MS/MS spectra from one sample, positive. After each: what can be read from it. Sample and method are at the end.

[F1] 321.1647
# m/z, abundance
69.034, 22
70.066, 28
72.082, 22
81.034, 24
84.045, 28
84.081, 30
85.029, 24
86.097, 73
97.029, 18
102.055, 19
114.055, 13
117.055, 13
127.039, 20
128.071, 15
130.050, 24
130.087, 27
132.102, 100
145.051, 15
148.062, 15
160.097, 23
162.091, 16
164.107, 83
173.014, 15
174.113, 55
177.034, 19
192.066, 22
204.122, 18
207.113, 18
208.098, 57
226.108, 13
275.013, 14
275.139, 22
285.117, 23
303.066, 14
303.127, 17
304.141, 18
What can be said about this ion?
Losses from the precursor: NH3 to 304.141. Low-mass fragments fit 174.113 C8H16NO3+, 145.051 C6H9O4+, 132.102 C6H14NO2+, 130.087 C6H12NO2+, 130.050 C5H8NO3+, 128.071 C6H10NO2+, 127.039 C6H7O3+, 117.055 C5H9O3+, 114.055 C5H8NO2+, 102.055 C4H8NO2+, 97.029 C5H5O2+, 86.097 C5H12N+, 85.029 C4H5O2+, 84.081 C5H10N+, 84.045 C4H6NO+, 81.034 C5H5O+, 72.082 C4H10N+, 70.066 C4H8N+, 69.034 C4H5O+. Commonly read as 86.097 (leucine or isoleucine immonium), 84.081 (lysine or pipecolate immonium), 84.045 (glutamate or glutamine fragment), though other structures fit. Formula: undetermined. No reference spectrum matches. RT = 3.8 min

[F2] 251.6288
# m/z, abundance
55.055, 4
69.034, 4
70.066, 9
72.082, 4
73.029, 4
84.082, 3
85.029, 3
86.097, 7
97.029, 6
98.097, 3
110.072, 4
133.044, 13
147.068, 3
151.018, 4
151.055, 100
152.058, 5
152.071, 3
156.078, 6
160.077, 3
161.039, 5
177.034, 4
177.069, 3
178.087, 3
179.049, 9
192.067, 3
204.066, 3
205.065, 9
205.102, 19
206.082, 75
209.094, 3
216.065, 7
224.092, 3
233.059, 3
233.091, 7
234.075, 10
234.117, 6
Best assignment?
Formula: undetermined. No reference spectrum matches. RT = 3.9 min

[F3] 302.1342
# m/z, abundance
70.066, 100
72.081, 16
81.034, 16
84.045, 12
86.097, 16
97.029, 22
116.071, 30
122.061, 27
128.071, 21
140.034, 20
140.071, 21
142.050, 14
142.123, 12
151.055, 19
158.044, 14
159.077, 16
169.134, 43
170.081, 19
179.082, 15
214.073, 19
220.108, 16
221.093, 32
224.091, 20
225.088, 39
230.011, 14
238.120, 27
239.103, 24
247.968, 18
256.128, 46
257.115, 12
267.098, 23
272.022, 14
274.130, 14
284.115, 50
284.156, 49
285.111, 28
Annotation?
Losses from the precursor: H2O + NH3 to 267.098, CH3NO to 257.115, CH2O2 + H2O to 238.120. Low-mass fragments fit 169.134 C9H17N2O+, 159.077 C6H11N2O3+, 151.055 C12H7+, 142.123 C8H16NO+, 142.050 C6H8NO3+, 140.034 C6H6NO3+, 128.071 C6H10NO2+, 122.061 C7H8NO+, 116.071 C5H10NO2+, 97.029 C5H5O2+, 86.097 C5H12N+, 84.045 C4H6NO+, 81.034 C5H5O+, 72.081 C4H10N+, 70.066 C4H8N+. Commonly read as 86.097 (leucine or isoleucine immonium), 70.066 (proline immonium), though other structures fit. Formula: undetermined. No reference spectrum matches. RT = 3.9 min

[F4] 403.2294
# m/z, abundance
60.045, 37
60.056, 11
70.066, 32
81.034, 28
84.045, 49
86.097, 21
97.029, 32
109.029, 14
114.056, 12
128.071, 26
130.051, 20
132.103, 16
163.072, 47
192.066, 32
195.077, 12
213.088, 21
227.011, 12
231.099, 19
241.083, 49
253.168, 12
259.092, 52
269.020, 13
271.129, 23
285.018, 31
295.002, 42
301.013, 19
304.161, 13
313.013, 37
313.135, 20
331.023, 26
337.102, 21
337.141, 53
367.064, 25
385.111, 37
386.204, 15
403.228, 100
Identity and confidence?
Losses from the precursor: NH3 to 386.204. Low-mass fragments fit 132.103 C6H14NO2+, 130.051 C5H8NO3+, 128.071 C6H10NO2+, 114.056 C5H8NO2+, 109.029 C6H5O2+, 97.029 C5H5O2+, 86.097 C5H12N+, 84.045 C4H6NO+, 81.034 C5H5O+, 70.066 C4H8N+. Commonly read as 86.097 (leucine or isoleucine immonium), 84.045 (glutamate or glutamine fragment), 70.066 (proline immonium), though other structures fit. Formula: undetermined. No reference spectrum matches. RT = 3.9 min

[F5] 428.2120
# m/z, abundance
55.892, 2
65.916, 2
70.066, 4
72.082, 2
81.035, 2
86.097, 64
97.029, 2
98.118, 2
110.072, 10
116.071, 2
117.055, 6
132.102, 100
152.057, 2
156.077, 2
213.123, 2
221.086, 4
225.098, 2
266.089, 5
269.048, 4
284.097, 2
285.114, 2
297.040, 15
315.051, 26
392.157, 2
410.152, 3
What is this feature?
Low-mass fragments fit 132.102 C6H14NO2+, 117.055 C5H9O3+, 110.072 C5H8N3+, 86.097 C5H12N+. Commonly read as 86.097 (leucine or isoleucine immonium), though other structures fit. Formula: undetermined. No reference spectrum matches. RT = 3.9 min

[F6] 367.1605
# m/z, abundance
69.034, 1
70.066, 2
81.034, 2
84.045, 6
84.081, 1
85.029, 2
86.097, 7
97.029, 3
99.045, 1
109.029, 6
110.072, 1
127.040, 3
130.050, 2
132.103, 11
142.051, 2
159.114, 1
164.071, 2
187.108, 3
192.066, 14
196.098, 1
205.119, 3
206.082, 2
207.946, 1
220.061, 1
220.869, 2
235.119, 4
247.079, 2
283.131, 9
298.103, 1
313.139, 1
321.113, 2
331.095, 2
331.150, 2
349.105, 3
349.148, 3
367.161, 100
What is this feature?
Losses from the precursor: C5H8O4 to 235.119. Low-mass fragments fit 159.114 C7H15N2O2+, 142.051 C6H8NO3+, 132.103 C6H14NO2+, 130.050 C5H8NO3+, 127.040 C6H7O3+, 110.072 C5H8N3+, 109.029 C6H5O2+, 99.045 C5H7O2+, 97.029 C5H5O2+, 86.097 C5H12N+, 85.029 C4H5O2+, 84.081 C5H10N+, 81.034 C5H5O+, 70.066 C4H8N+, 69.034 C4H5O+. Commonly read as 86.097 (leucine or isoleucine immonium), 70.066 (proline immonium), though other structures fit. Ranked ion formulas (unconfirmed): C16H23N4O6+ 0.33. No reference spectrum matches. RT = 3.9 min

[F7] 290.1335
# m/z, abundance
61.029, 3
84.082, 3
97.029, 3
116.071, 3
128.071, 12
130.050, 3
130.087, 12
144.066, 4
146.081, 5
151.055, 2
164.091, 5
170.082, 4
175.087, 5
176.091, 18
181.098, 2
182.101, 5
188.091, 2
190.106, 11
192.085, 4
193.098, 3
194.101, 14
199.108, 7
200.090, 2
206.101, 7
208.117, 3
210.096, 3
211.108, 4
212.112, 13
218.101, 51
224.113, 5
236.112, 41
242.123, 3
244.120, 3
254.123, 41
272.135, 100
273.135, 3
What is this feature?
Low-mass fragments fit 146.081 C6H12NO3+, 130.087 C6H12NO2+, 128.071 C6H10NO2+. Formula: undetermined. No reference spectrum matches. RT = 3.9 min

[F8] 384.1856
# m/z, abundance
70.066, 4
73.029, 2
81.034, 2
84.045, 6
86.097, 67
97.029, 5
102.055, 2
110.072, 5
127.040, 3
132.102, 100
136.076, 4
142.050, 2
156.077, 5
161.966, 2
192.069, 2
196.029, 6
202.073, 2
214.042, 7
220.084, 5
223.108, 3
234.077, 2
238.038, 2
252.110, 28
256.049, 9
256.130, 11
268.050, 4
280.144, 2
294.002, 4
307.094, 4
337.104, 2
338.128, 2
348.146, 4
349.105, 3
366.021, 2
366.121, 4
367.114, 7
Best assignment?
Best ion formula, uncertain: C15H30NO10+. This ion alone may not settle the call. Confidence 0.57. RT = 3.9 min.
Peaks: 70.066 = C4H8N+ | 84.045 = C4H6NO+ | 86.097 = C5H12N+ | 97.029 = C5H5O2+ | 132.102 = C6H14NO2+ | 136.076 = C8H10NO+

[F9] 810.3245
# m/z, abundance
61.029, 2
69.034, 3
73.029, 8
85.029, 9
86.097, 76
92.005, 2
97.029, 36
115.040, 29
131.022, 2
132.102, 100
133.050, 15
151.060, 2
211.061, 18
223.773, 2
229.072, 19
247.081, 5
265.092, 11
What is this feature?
Low-mass fragments fit 133.050 C5H9O4+, 132.102 C6H14NO2+, 115.040 C5H7O3+, 97.029 C5H5O2+, 86.097 C5H12N+, 85.029 C4H5O2+, 73.029 C3H5O2+. Commonly read as 86.097 (leucine or isoleucine immonium), though other structures fit. Formula: undetermined. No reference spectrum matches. RT = 3.9 min

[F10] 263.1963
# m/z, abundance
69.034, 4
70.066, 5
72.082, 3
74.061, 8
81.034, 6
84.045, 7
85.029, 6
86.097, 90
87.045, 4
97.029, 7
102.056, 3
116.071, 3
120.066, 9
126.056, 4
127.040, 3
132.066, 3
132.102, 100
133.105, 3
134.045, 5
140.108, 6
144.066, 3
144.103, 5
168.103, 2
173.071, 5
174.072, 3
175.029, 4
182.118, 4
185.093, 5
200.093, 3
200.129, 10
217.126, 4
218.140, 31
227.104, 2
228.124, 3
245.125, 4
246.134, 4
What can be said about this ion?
Best ion formula, uncertain: C12H27N2O4+. Likely class: Carboxylic acids and derivatives. Confidence 0.81. RT = 3.9 min.
Peaks: 70.066 = C4H8N+ | 74.061 = C3H8NO+ | 81.034 = C5H5O+ | 84.045 = C4H6NO+ | 85.029 = C4H5O2+ | 86.097 = C5H12N+ | 87.045 = C4H7O2+ | 97.029 = C5H5O2+ | 120.066 = C4H10NO3+ | 126.056 = C6H8NO2+ | 132.102 = C6H14NO2+ | 134.045 = C4H8NO4+ | 140.108 = C8H14NO+ | 144.103 = C7H14NO2+ | 200.129 = C10H18NO3+ | 218.140 = C10H20NO4+

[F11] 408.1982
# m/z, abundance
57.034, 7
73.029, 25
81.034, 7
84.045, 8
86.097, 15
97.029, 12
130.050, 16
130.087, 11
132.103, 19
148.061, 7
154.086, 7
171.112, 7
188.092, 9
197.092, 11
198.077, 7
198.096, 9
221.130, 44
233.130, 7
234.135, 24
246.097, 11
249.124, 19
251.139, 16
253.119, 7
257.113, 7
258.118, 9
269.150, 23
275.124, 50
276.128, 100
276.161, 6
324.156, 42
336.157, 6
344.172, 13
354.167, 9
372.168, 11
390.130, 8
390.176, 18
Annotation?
Low-mass fragments fit 148.061 C5H10NO4+, 132.103 C6H14NO2+, 130.087 C6H12NO2+, 130.050 C5H8NO3+, 97.029 C5H5O2+, 86.097 C5H12N+, 84.045 C4H6NO+, 81.034 C5H5O+, 57.034 C3H5O+. Formula: undetermined. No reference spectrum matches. RT = 3.9 min

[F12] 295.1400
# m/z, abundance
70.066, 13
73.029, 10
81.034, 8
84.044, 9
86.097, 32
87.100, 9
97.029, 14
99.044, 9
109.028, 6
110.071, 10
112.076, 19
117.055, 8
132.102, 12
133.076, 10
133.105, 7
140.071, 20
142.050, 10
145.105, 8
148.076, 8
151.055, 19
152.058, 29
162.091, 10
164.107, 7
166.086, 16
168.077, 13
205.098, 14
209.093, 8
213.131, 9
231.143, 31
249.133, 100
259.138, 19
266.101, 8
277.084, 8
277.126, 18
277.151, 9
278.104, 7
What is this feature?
Low-mass fragments fit 140.071 C7H10NO2+, 117.055 C5H9O3+, 112.076 C6H10NO+, 110.071 C5H8N3+, 99.044 C5H7O2+, 97.029 C5H5O2+, 86.097 C5H12N+, 84.044 C4H6NO+, 81.034 C5H5O+, 73.029 C3H5O2+, 70.066 C4H8N+. Commonly read as 86.097 (leucine or isoleucine immonium), though other structures fit. Formula: undetermined. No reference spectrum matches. RT = 3.9 min

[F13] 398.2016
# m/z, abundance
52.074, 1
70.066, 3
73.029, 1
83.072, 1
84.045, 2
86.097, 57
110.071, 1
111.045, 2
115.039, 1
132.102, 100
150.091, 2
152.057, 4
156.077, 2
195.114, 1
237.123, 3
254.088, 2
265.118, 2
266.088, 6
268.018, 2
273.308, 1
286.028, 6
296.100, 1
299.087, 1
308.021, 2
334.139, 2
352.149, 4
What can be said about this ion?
Low-mass fragments fit 132.102 C6H14NO2+, 86.097 C5H12N+. Commonly read as 86.097 (leucine or isoleucine immonium), though other structures fit. Formula: undetermined. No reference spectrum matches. RT = 3.9 min

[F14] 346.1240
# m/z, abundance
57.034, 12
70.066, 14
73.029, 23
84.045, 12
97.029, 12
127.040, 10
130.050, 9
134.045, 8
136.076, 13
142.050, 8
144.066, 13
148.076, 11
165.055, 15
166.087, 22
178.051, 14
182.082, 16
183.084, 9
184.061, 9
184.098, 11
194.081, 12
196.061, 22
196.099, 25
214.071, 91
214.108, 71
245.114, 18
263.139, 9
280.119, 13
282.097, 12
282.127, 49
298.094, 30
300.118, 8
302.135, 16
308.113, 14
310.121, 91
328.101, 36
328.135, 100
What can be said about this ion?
Losses from the precursor: CO2 to 302.135. Low-mass fragments fit 144.066 C6H10NO3+, 136.076 C8H10NO+, 130.050 C5H8NO3+, 127.040 C6H7O3+, 97.029 C5H5O2+, 84.045 C4H6NO+, 73.029 C3H5O2+, 70.066 C4H8N+, 57.034 C3H5O+. Formula: undetermined. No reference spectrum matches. RT = 3.9 min

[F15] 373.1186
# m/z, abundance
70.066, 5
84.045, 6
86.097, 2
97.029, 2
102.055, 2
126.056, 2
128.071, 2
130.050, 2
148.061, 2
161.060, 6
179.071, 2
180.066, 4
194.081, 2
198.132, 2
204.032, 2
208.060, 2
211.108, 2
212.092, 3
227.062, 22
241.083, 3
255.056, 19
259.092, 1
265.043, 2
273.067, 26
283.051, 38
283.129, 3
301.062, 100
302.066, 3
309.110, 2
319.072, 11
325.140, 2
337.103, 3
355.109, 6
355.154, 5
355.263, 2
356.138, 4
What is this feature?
Losses from the precursor: C6H10O4 to 227.062. Ranked ion formulas (unconfirmed): C22H17N2O4+ 0.56. The first would be C22H16N2O4 as [M+H]+. If C22H17N2O4+: peaks explained: 355.109 C22H15N2O3+, 319.072 C18H11N2O4+, 273.067 C17H9N2O2+, 161.060 C10H9O2+, 84.045 C4H6NO+, 70.066 C4H8N+. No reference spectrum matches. RT = 3.9 min

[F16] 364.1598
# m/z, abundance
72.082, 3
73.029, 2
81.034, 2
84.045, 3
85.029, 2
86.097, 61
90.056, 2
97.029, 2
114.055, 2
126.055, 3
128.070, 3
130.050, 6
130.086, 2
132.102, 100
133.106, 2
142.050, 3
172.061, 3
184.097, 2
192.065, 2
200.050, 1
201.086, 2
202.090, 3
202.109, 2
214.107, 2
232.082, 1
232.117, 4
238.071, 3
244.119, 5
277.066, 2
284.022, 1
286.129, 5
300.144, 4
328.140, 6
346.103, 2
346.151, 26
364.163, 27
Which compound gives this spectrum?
C15H26NO9+; most likely C15H25NO9 as [M+H]+. No structure assigned. Confidence 0.83. RT = 3.9 min.
Peaks: 86.097 = C5H12N+ | 130.050 = C5H8NO3+ | 132.102 = C6H14NO2+ | 244.119 = C11H18NO5+ | 286.129 = C13H20NO6+ | 328.140 = C15H22NO7+ | 346.151 = C15H24NO8+ | 364.163 = C15H26NO9+ precursor

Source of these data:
Source given for the study: cereal vinegar sediment (food)
Instrument: Q Exactive HF-X
Run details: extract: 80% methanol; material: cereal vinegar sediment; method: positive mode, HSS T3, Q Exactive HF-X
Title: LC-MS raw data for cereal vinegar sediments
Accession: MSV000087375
